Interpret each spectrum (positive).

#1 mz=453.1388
[123.0441,491] (C7H7O2+)
[124.0489,47]
[139.0388,999] (C7H7O3+)
[140.0423,90]
[140.0681,71]
[145.0623,61]
[147.0439,118] (C9H7O2+)
[151.0409,36]
[163.0409,46]
[165.0544,212] (C9H9O3+)
[166.0591,25]
[166.0885,51]
[181.0513,30]
[207.0651,66] (C11H11O4+)
[291.0858,295] (C15H15O6+)
[292.0889,67]
Best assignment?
[M+H]+ of C21H24O11; a weak lead is Catechin 7-O-glucopyranoside, OCC1OC(Oc2cc(O)c3c(c2)OC(c2ccc(O)c(O)c2)C(O)C3)C(O)C(O)C1O or something close to it. Confidence 0.50. tR 61 s.
Chance of each structure for C21H24O11 [M+H]+: Catechin 7-O-glucopyranoside, OCC1OC(Oc2cc(O)c3c(c2)OC(c2ccc(O)c(O)c2)C(O)C3)C(O)C(O)C1O (50%) | Catechin-5-O-glucoside, OCC1OC(Oc2cc(O)cc3c2CC(O)C(c2ccc(O)c(O)c2)O3)C(O)C(O)C1O (17%) | Catechin 4'-O-glucopyranoside, OCC1OC(Oc2ccc(C3Oc4cc(O)cc(O)c4CC3O)cc2O)C(O)C(O)C1O (7%) | Catechin 3'-glucoside, OCC1OC(Oc2cc(C3Oc4cc(O)cc(O)c4CC3O)ccc2O)C(O)C(O)C1O (5%) | other (21%)

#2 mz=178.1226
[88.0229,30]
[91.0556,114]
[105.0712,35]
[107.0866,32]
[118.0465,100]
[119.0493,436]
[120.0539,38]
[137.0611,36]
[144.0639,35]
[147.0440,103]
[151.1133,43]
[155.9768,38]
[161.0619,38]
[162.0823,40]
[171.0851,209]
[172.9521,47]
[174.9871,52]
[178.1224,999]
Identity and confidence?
Composition C11H16NO+; not identified further. tR 62 s.

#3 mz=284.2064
[89.0602,584] (C4H9O2+)
[90.0634,31]
[133.0859,526]
[134.0892,41]
[151.0962,49] (C6H15O4+)
[177.1119,93]
[195.1224,39]
[239.1486,999] (C10H23O6+ (C2H7N lost))
[240.1519,145]
[284.2064,31] (C12H30NO6+ (precursor))
Which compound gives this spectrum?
Tentatively 3,6,9,12,15-Pentaoxaheptadecan-1-ol, CCOCCOCCOCCOCCOCCO (C12H26O6, [M+NH4]+). Confidence 0.55. tR 63 s.
Chance of each structure for C12H26O6 [M+NH4]+: 3,6,9,12,15-Pentaoxaheptadecan-1-ol, CCOCCOCCOCCOCCOCCO (55%) | other (45%)

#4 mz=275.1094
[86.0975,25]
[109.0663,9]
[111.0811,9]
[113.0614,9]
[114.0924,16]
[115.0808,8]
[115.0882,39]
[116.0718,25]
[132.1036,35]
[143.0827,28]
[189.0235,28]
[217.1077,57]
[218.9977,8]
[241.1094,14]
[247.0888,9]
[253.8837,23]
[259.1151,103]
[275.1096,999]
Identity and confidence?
Small ions: 111.0811 C7H11O+. tR 64 s.

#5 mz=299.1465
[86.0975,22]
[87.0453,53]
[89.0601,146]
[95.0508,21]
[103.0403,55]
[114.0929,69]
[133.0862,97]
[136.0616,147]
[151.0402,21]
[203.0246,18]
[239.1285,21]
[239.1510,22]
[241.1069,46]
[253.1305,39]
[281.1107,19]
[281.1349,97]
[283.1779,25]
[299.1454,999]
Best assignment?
Small ions: 89.0601 C4H9O2+. tR 65 s.

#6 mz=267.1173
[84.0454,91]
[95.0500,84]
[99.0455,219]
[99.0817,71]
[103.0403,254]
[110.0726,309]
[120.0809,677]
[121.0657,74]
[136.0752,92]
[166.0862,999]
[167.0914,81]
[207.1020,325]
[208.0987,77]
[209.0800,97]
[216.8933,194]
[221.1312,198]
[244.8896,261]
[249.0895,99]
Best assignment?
Small ions: 121.0657 C8H9O+, 120.0809 C8H10N+, 95.0500 C6H7O+. tR 65 s.

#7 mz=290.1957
[81.0704,124] (C6H9+)
[89.0245,23]
[95.0501,34]
[123.0444,95] (C7H7O2+)
[136.0751,69] (C8H10NO+)
[139.0389,160] (C7H7O3+)
[153.0933,50]
[171.1014,999] (C9H15O3+)
[172.1049,104]
[173.1171,217] (C9H17O3+)
[262.0607,38]
[267.8856,22]
[290.1954,359] (C14H28NO5+ (precursor))
Which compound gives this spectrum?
Ion formula probably C14H28NO5+. This scan alone may not settle the call. Confidence 0.79. tR 65 s.

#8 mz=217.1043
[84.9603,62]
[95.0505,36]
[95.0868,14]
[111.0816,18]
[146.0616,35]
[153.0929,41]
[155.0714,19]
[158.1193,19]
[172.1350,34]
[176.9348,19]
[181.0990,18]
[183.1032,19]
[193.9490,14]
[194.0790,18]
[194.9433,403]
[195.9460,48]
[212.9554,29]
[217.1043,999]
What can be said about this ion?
Reads as inorganic or metal-containing ion. This scan alone may not settle the call. Confidence 0.78. tR 66 s.

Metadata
Listed for the study as a whole: Homo sapiens, environmental samples
MS platform: Orbitrap (Q-Exactive)
Preparation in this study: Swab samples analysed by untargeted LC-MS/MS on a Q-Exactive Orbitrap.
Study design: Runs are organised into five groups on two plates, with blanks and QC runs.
Material: swab
